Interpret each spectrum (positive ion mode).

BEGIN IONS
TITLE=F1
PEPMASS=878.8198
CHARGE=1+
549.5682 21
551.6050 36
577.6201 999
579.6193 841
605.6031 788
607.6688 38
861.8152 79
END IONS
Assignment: Tentative composition C55H108NO6+. A better scan would help confirm this. tR 1726 s.

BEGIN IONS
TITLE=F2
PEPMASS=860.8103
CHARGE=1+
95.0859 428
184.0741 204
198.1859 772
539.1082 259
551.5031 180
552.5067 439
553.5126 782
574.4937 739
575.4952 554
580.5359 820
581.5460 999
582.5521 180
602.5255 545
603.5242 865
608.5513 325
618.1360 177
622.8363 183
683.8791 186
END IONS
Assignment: Tentative composition C55H106NO5+. tR 1730 s.

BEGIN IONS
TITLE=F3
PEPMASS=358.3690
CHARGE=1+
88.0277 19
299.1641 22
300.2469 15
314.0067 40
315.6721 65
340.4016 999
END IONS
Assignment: Tentative composition C22H48NO2+. Some main peaks are unassigned, so the spectrum may be mixed. tR 1731 s.

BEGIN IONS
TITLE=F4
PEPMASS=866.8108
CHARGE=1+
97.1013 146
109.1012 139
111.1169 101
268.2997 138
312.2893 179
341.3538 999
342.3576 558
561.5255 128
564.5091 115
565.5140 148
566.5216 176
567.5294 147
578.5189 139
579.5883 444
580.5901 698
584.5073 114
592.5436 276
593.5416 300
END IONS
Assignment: Tentative composition C54H106NO6+. What was isolated is the M+2 isotope of that ion. tR 1710 s.

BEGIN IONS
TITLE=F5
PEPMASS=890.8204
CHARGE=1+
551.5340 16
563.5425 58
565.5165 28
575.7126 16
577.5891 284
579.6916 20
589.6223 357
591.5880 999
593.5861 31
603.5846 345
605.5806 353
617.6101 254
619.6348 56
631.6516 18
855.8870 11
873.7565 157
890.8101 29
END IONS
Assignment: Tentative composition C56H108NO6+. tR 1712 s.

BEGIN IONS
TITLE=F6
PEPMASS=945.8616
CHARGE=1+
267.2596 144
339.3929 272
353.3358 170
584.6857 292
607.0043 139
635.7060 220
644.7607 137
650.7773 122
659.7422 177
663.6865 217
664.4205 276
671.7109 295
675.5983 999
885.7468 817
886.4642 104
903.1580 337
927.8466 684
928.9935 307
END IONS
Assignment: Tentative composition C59H113N2O6+. This ion alone may not settle the call. tR 1719 s.

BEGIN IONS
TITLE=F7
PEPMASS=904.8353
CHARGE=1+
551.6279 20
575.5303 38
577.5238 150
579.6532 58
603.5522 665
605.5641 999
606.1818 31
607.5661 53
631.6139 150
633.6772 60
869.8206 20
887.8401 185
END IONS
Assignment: Tentative composition C57H110NO6+. tR 1726 s.

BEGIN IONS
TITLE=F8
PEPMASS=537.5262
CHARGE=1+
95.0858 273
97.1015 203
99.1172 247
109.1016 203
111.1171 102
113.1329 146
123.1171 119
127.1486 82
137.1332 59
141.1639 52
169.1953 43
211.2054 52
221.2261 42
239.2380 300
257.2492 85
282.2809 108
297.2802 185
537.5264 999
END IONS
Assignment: Formula candidates: C35H69O3+ 0.87. Top candidate: [M+H]+ of C35H68O3. If C35H69O3+: fragment formulas: 297.2802 C19H37O2+, 257.2492 C16H33O2+, 239.2380 C16H31O+, 169.1953 C12H25+, 141.1639 C10H21+, 137.1332 C10H17+, 127.1486 C9H19+, 123.1171 C9H15+, 113.1329 C8H17+, 111.1171 C8H15+, 109.1016 C8H13+, 99.1172 C7H15+, 97.1015 C7H13+, 95.0858 C7H11+. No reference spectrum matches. tR 1739 s.

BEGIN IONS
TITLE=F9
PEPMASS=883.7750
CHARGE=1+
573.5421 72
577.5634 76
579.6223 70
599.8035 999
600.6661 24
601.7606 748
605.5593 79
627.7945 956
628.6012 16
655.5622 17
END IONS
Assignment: The ion is C55H104NaO6+. A better scan would help confirm this. Some main peaks are unassigned, so the spectrum may be mixed. tR 1719 s.

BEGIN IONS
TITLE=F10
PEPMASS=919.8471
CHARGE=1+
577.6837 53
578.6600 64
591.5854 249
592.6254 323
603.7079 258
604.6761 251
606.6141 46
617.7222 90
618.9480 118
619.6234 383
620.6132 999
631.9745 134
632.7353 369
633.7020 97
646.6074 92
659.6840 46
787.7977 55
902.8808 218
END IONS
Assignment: Tentative composition C57H111N2O6+. This ion alone may not settle the call. tR 1727 s.

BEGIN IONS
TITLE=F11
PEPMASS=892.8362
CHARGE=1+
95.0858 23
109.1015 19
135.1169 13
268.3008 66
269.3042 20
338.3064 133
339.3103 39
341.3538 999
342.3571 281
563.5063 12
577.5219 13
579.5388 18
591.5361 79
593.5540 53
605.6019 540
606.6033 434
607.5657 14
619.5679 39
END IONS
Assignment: The ion is C56H110NO6+. Some main peaks are unassigned, so the spectrum may be mixed. tR 1740 s.

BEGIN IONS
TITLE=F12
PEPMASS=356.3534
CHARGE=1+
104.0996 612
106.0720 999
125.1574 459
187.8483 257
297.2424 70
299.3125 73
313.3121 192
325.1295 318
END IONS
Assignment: The ion is C22H46NO2+. tR 1706 s.

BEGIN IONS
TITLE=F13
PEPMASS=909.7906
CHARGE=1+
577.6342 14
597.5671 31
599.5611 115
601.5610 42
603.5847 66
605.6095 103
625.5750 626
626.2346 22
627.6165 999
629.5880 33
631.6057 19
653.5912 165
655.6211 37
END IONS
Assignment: The ion is C57H106NaO6+. A better scan would help confirm this. tR 1726 s.

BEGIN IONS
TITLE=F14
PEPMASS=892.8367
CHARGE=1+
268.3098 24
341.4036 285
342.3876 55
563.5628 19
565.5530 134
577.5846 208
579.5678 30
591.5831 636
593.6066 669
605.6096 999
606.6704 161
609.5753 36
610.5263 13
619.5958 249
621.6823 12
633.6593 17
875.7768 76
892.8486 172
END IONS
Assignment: The ion is C56H110NO6+. A better scan would help confirm this. tR 1729 s.

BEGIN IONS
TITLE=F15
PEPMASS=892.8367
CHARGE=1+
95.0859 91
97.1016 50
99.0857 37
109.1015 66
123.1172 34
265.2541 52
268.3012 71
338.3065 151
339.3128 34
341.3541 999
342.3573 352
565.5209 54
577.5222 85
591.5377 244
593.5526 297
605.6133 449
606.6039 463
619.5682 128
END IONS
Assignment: The ion is C56H110NO6+. tR 1729 s.

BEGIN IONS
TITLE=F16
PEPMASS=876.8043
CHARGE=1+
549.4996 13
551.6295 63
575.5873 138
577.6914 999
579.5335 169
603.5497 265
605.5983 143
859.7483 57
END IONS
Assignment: Tentative composition C55H106NO6+. tR 1707 s.

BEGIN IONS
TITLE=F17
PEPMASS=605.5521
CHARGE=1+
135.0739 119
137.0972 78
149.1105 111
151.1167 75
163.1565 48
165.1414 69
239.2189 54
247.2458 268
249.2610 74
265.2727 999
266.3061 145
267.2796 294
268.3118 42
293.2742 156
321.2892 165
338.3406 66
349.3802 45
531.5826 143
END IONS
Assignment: Tentative composition C39H73O4+. Some main peaks are unassigned, so the spectrum may be mixed. tR 1722 s.

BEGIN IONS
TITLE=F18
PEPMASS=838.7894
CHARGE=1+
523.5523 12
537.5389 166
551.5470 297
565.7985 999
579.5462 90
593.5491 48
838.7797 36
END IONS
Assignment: Tentative composition C52H104NO6+. Some main peaks are unassigned, so the spectrum may be mixed. tR 1705 s.

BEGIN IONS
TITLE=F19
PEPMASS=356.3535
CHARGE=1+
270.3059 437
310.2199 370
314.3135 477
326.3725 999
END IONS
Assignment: The ion is C22H46NO2+. Some main peaks are unassigned, so the spectrum may be mixed. tR 1724 s.

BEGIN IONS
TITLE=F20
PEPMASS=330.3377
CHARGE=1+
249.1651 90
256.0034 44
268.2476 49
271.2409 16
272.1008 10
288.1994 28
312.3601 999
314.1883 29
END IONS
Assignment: Tentative composition C20H44NO2+. Some main peaks are unassigned, so the spectrum may be mixed. tR 1706 s.

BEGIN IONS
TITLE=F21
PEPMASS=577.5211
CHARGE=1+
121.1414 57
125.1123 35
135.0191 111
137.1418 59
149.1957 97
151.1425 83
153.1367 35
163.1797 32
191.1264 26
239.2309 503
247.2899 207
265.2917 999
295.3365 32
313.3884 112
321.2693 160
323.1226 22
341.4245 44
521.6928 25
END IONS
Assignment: The ion is C37H69O4+. A better scan would help confirm this. Some main peaks are unassigned, so the spectrum may be mixed. tR 1733 s.

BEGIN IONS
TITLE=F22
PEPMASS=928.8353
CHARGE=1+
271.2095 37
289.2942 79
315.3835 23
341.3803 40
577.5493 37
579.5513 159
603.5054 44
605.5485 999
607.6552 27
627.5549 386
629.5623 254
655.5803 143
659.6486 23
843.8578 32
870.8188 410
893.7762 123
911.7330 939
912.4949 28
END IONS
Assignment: Tentative composition C59H110NO6+. tR 1711 s.

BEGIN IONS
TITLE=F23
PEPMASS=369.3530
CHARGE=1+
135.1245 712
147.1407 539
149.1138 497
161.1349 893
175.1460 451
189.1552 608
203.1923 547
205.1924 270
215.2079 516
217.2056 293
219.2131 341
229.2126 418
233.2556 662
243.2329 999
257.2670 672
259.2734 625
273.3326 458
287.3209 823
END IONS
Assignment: The ion is C27H45+. A better scan would help confirm this. Some main peaks are unassigned, so the spectrum may be mixed. tR 1731 s.

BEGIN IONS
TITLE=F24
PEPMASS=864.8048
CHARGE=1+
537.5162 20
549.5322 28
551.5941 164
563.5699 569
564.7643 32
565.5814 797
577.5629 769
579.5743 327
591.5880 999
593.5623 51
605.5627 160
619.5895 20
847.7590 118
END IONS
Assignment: The ion is C54H106NO6+. A better scan would help confirm this. tR 1712 s.

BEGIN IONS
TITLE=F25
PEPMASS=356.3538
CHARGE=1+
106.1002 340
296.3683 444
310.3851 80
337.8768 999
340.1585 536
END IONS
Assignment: The ion is C22H46NO2+. Some main peaks are unassigned, so the spectrum may be mixed. tR 1715 s.

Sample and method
Organism: Homo sapiens
Mass spectrometer: LTQ Orbitrap Velos
Material: cells
Treatment: viral protein orf6 plasmid
Time: 48 h
Strain: HEK293T
Dataset: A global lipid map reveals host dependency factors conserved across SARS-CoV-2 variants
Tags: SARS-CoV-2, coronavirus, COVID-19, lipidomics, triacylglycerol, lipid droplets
